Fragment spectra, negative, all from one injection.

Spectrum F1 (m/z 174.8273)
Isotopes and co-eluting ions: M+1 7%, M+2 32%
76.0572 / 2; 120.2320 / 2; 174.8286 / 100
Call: Reads as inorganic or metal-containing ion. A better scan would help confirm this. (p = 0.78). RT = 7.4 min CE 77.

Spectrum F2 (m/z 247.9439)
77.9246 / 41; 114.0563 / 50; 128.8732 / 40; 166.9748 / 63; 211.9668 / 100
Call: Reads as inorganic or metal-containing ion. (p = 0.80). RT = 7.3 min CE 77.

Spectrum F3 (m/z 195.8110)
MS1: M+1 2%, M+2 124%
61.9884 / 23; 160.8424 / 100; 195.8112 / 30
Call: Reads as inorganic or metal-containing ion. A better scan would help confirm this. (p = 0.78). RT = 7.3 min CE 77.

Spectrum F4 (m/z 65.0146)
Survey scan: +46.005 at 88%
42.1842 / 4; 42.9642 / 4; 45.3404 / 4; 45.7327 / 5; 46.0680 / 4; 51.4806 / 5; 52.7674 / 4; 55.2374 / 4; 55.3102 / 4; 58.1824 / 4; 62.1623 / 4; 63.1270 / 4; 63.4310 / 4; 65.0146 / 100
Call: Ion formula probably C3HN2-. RT = 7.3 min CE 77.

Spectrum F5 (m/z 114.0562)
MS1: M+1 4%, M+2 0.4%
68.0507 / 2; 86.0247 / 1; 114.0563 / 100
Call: The ion is C5H8NO2-. (p = 1.00). RT = 7.3 min CE 77.
Fragment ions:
68.0507: C4H6N- (loss of CH2O2)
86.0247: C3H4NO2- (loss of C2H4)
114.0563: C5H8NO2- (precursor)

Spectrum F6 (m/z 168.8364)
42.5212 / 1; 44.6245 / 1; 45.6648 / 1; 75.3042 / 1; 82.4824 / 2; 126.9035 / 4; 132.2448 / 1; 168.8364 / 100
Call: Reads as inorganic or metal-containing ion. A better scan would help confirm this. (p = 0.78). RT = 7.4 min CE 77.

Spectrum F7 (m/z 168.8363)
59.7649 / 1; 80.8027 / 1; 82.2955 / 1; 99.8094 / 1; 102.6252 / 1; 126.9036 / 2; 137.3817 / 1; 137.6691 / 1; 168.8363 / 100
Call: Reads as inorganic or metal-containing ion. A better scan would help confirm this. (p = 0.78). RT = 7.4 min CE 77.

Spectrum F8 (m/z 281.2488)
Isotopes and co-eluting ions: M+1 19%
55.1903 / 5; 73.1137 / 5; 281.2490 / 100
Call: The ion is C18H33O2-. A better scan would help confirm this. RT = 7.3 min CE 77.

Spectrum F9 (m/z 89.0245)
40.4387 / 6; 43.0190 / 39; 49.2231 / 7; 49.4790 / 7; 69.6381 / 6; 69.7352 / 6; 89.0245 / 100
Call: The ion is C3H5O3-. A better scan would help confirm this. (p = 0.98). RT = 7.4 min CE 77.
Fragment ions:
43.0190: C2H3O- (loss of CH2O2)
89.0245: C3H5O3- (precursor)

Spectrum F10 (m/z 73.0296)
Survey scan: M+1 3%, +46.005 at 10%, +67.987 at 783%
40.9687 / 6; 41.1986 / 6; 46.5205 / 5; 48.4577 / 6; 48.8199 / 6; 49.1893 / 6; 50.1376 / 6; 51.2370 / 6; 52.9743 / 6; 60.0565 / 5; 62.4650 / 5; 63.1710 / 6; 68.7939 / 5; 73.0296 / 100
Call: The ion is C3H5O2-. RT = 7.3 min CE 77.

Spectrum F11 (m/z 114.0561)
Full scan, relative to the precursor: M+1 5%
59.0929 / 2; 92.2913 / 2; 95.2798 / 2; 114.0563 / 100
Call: The ion is C5H8NO2-. A better scan would help confirm this. RT = 7.4 min CE 77.

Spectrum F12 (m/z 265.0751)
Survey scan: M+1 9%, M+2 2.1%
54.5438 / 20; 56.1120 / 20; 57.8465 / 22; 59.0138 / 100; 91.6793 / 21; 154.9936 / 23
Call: The ion is C10H17O6S-. A better scan would help confirm this. Much of the strong signal is not assigned to this ion. RT = 7.3 min CE 77.

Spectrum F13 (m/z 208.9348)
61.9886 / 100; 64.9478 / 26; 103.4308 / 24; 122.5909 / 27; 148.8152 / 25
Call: Reads as inorganic or metal-containing ion. A better scan would help confirm this. (p = 0.77). RT = 7.4 min CE 77.

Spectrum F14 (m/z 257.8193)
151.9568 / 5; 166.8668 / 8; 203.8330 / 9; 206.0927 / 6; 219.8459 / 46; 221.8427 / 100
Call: Reads as inorganic or metal-containing ion. (p = 0.80). RT = 7.3 min CE 77.

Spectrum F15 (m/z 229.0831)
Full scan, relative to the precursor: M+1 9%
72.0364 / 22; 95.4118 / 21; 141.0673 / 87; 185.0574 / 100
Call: C9H13N2O5-; most likely C9H14N2O5 as [M-H]-. No structure assigned. (p = 0.71). RT = 7.3 min CE 77.
Fragment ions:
141.0673: C6H9N2O2- (loss of C3H4O3)
185.0574: C7H9N2O4- (loss of C2H4O)
Chance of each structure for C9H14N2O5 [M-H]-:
CC(O)C(NC(=O)C1CCC(=O)N1)C(=O)O, p=18%
CC(O)C1NC(=O)C(CCC(=O)O)NC1=O (in silico), p=10%
CC=C(NC=O)C(=O)NC(C(=O)O)C(C)O (in silico), p=3%
CC(O)C1NC(=O)C(C(C)C(=O)O)NC1=O (in silico), p=3%
other, p=66%

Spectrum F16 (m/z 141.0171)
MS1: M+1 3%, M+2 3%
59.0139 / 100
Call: Likely salt cluster ion: C4H6O4Na-. A better scan would help confirm this. (p = 0.95). RT = 7.4 min CE 77.

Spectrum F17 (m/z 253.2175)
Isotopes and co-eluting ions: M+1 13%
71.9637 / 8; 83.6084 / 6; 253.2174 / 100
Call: Ion formula probably C16H29O2-. A better scan would help confirm this. RT = 7.3 min CE 77.

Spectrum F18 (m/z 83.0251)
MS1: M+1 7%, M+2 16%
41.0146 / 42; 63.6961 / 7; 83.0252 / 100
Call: The ion is C3H3N2O-. A better scan would help confirm this. (p = 0.98). RT = 7.3 min CE 77.

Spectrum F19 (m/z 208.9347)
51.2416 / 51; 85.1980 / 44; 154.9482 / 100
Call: Ion formula probably C5H3Cl2N2OS-. A better scan would help confirm this. (p = 0.70). RT = 7.4 min CE 77.

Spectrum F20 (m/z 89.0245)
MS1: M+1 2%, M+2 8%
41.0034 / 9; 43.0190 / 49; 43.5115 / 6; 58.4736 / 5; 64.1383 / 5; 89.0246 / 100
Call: The ion is C3H5O3-. (p = 1.00). RT = 7.3 min CE 77.
Fragment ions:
41.0034: C2HO- (loss of CH4O2)
43.0190: C2H3O- (loss of CH2O2)
89.0246: C3H5O3- (precursor)

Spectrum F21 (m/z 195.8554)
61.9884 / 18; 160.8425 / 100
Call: Reads as inorganic or metal-containing ion. (p = 0.80) The spectrum may be mixed. RT = 7.3 min CE 77.

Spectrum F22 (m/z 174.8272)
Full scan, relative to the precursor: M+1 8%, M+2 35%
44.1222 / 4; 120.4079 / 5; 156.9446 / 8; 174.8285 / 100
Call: Reads as inorganic or metal-containing ion. A better scan would help confirm this. (p = 0.78). RT = 7.4 min CE 77.

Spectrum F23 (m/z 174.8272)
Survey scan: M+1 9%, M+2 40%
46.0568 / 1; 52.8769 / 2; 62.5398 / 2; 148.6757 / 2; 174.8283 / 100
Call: Reads as inorganic or metal-containing ion. A better scan would help confirm this. (p = 0.78). RT = 7.3 min CE 77.

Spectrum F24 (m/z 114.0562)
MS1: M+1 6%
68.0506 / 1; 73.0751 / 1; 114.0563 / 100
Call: The ion is C5H8NO2-. A better scan would help confirm this. (p = 0.98). RT = 7.3 min CE 77.
Fragment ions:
68.0506: C4H6N- (loss of CH2O2)
114.0563: C5H8NO2- (precursor)

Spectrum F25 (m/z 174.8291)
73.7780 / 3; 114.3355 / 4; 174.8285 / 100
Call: Reads as inorganic or metal-containing ion. A better scan would help confirm this. (p = 0.78). RT = 7.4 min CE 77.

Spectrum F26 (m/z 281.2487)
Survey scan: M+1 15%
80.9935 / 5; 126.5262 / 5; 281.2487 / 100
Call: The ion is C18H33O2-. A better scan would help confirm this. RT = 7.4 min CE 77.

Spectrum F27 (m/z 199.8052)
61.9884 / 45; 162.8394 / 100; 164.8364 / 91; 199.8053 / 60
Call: Reads as inorganic or metal-containing ion. A better scan would help confirm this. (p = 0.75). RT = 7.3 min CE 77.

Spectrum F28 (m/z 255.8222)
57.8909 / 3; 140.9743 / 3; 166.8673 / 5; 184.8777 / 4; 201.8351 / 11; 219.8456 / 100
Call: Reads as inorganic or metal-containing ion. (p = 0.80). RT = 7.3 min CE 77.

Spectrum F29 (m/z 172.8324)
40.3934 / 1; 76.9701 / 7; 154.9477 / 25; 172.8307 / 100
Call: Reads as inorganic or metal-containing ion. A better scan would help confirm this. (p = 0.78). RT = 7.4 min CE 77.

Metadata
Species: Escherichia coli
Mass spectrometer: Thermo Orbitrap Exploris 240
Dose: 4x MIC
Time: 2 h
Material: bacterial cell pellet
Strain: clinical isolate
Title: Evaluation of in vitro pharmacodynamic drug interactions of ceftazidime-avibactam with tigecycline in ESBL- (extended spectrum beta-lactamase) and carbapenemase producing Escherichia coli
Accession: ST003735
